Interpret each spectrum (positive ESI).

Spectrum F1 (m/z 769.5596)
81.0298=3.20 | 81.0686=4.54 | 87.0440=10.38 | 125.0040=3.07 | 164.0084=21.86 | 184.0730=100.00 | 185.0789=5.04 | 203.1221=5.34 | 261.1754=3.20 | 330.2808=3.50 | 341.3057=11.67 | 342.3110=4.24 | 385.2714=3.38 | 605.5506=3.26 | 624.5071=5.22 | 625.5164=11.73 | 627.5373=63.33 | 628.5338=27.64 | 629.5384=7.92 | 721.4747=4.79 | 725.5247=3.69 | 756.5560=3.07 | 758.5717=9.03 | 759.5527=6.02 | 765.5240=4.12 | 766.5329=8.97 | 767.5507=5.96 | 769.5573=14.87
Composition C43H79NO8P+; not identified further. Likely class: Glycerophospholipids. The selected precursor is its M+1 isotope peak. Retention 12.3 min.

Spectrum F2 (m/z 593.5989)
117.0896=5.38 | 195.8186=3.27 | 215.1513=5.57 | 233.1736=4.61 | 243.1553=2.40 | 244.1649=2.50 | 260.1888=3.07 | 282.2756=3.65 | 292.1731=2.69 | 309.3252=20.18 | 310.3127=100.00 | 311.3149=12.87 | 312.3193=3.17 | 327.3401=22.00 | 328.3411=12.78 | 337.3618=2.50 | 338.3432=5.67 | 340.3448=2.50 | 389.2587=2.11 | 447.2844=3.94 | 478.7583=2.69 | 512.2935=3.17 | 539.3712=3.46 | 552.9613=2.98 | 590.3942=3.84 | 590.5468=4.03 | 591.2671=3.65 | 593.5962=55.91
Composition C38H77N2O2+; not identified further. This scan alone may not settle the call. Retention 12.8 min.

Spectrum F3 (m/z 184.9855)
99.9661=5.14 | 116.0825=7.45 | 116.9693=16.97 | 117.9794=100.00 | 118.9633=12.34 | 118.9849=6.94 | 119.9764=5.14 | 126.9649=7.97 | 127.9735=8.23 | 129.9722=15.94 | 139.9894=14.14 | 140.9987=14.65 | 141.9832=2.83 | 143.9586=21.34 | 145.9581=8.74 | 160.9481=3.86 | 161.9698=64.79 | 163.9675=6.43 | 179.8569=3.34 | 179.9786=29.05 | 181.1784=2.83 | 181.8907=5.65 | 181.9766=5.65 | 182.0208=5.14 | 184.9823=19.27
Likely inorganic or metal-containing ion. Retention 12.8 min.

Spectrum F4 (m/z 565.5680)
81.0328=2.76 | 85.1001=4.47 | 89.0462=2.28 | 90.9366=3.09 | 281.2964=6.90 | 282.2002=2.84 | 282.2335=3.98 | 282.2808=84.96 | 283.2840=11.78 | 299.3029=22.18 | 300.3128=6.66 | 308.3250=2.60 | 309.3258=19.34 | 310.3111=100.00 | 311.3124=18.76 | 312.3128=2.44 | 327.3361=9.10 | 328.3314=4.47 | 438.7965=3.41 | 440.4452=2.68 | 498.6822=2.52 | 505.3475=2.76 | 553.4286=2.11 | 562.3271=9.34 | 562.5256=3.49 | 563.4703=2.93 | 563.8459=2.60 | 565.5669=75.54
Composition C36H73N2O2+; not identified further. This scan alone may not settle the call. Retention 12.9 min.

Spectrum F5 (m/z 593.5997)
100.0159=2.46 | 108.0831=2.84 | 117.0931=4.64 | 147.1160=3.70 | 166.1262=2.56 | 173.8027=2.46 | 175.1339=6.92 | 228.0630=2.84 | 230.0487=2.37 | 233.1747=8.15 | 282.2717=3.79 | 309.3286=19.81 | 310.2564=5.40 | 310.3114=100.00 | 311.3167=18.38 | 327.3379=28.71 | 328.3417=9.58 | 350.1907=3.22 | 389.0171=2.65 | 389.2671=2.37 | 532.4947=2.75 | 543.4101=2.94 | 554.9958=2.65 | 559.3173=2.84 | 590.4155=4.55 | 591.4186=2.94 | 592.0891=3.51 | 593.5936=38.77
[M+H]+ of C38H76N2O2; a weak lead is CCCCCCCCCCCCCCCCCC(=O)NCCNC(=O)CCCCCCCCCCCCCCCCC or something close to it. This scan alone may not settle the call. Retention 12.8 min.
Peak formulas, by exact mass: 310.3114 C20H40NO+; 327.3379 C20H43N2O+; 593.5936 precursor
Candidates for C38H76N2O2 [M+H]+, with the chance of each: CCCCCCCCCCCCCCCCCC(=O)NCCNC(=O)CCCCCCCCCCCCCCCCC (69%); N-(2-aminoethyl)-N-octadecanoyloctadecanamide, CCCCCCCCCCCCCCCCCC(=O)N(CCN)C(=O)CCCCCCCCCCCCCCCCC (4%); something else (27%)

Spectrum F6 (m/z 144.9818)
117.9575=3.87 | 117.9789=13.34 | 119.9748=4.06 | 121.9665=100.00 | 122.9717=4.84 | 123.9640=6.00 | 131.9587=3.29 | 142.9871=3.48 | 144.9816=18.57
Likely inorganic or metal-containing ion. Retention 12.8 min.

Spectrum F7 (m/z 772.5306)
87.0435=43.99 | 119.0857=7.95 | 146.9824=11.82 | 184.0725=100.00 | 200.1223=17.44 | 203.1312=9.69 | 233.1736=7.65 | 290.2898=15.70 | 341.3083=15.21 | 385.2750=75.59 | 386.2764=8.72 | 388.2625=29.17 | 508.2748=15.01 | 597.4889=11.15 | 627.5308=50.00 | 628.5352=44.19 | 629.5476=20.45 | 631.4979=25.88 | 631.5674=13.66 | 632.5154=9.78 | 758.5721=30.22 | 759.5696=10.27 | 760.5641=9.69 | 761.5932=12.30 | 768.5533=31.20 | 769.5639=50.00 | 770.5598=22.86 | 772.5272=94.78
Ion formula probably C45H75NO7P+. This scan alone may not settle the call. Retention 12.4 min.
Peak formulas, by exact mass: 87.0435 C4H7O2+; 119.0857 C9H11+; 184.0725 C5H15NO4P+; 233.1736 C12H25O4+; 341.3083 C24H39N+•; 385.2750 C25H37O3+; 597.4889 C39H65O4+ (loss of C6H10NO3P); 629.5476 C41H73O4+ (loss of C4H2NO3P); 632.5154 C39H71NO3P+ (loss of C6H4O4); 772.5272 precursor

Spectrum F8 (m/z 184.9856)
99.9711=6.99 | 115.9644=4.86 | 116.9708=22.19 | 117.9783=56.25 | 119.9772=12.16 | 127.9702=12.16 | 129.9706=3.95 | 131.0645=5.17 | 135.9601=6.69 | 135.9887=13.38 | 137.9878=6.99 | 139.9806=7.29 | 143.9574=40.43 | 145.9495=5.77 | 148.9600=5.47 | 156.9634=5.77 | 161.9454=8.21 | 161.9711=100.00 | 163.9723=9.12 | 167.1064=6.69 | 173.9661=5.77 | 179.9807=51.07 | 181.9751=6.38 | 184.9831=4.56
Likely inorganic or metal-containing ion. Retention 12.6 min.

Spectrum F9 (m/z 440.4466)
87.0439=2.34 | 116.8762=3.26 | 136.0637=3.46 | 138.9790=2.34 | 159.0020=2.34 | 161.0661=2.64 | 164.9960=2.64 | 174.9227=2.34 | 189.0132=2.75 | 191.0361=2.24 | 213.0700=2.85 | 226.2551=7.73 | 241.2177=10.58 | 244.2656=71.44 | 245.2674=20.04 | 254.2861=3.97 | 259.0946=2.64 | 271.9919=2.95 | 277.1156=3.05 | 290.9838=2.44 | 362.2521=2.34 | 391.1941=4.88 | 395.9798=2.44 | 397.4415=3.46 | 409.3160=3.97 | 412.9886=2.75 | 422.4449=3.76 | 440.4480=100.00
Ion formula probably C28H58NO2+. Retention 12.9 min.

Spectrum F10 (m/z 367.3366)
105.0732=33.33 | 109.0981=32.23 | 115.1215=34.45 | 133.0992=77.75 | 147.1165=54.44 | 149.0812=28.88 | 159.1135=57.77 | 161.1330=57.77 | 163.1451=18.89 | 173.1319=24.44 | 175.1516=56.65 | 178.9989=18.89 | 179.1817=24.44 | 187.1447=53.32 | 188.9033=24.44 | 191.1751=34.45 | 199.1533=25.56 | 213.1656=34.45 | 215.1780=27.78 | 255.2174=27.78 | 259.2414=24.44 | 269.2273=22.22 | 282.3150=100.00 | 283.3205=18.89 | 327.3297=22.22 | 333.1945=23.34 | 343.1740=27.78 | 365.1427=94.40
Low-mass fragments fit 173.1319 C13H17+, 161.1330 C12H17+, 147.1165 C11H15+. Formula: undetermined. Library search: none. Retention 12.3 min.

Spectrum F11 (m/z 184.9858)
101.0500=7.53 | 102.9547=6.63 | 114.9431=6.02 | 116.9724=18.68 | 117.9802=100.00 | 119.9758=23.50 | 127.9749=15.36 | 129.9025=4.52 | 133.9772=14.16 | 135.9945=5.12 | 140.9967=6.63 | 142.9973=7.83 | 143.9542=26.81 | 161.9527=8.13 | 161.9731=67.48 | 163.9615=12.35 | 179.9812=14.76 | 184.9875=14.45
Likely inorganic or metal-containing ion. Retention 12.8 min.

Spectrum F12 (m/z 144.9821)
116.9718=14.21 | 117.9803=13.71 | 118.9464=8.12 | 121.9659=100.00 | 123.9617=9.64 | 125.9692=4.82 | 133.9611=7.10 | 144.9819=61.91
Likely inorganic or metal-containing ion. Retention 12.9 min.

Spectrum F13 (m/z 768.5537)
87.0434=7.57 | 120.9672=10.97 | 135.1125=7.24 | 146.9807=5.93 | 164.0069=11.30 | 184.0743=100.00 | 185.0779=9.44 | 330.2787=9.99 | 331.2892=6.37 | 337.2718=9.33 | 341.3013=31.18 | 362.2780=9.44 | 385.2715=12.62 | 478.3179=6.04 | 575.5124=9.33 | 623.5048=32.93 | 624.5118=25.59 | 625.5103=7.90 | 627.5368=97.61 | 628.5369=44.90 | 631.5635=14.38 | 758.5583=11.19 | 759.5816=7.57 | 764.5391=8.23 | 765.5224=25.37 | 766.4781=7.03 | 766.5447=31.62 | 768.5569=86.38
Composition C43H79NO8P+; not identified further. Retention 12.3 min.

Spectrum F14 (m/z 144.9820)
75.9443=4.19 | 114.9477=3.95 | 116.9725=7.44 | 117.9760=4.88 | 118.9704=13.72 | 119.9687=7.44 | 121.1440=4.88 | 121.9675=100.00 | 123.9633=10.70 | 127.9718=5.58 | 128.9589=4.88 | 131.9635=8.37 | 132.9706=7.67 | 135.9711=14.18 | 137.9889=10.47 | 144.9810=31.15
Likely inorganic or metal-containing ion. Retention 12.9 min.

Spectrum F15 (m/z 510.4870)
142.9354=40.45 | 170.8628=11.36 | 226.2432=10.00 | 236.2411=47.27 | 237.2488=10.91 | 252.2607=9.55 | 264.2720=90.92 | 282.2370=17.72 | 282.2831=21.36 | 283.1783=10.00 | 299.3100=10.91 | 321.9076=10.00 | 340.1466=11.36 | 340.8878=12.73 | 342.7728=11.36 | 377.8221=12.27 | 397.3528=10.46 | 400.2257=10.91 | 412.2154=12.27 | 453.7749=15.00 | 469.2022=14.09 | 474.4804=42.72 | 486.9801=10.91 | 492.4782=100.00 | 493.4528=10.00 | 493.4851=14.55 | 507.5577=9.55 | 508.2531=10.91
Probably Cer 32:1;O2, C32H63NO3, as [M+H]+. Much of the strong signal is not assigned to this ion. Retention 12.9 min.

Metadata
Organism: Mus musculus
Acquired on: maXis
Material: small intestine
Treatment: saline control
Title: CalTech murine model autism study
Repository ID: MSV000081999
